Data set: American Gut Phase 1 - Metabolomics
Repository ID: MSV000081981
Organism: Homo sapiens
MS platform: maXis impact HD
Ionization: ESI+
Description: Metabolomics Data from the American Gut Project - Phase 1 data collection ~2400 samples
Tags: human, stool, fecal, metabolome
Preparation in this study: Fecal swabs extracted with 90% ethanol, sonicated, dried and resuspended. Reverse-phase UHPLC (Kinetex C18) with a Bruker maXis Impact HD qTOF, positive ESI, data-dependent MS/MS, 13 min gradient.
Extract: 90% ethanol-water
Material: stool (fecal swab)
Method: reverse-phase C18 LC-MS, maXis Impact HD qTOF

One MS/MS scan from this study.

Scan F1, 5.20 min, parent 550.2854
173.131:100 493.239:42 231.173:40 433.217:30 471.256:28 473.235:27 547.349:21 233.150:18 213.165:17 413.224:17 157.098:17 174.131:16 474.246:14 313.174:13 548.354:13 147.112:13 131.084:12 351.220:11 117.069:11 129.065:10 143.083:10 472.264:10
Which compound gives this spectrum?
Best ion formula, uncertain: C25H44NO12+. A better scan would help confirm this.
Assigned peaks: m/z 117.069 C9H9+; m/z 173.131 C13H17+; m/z 231.173 C16H23O+; m/z 351.220 C23H29NO2+•; m/z 471.256 C24H39O9+ (CH5NO3 lost); m/z 473.235 C23H37O10+ (C2H7NO2 lost); m/z 474.246 C23H38O10+•
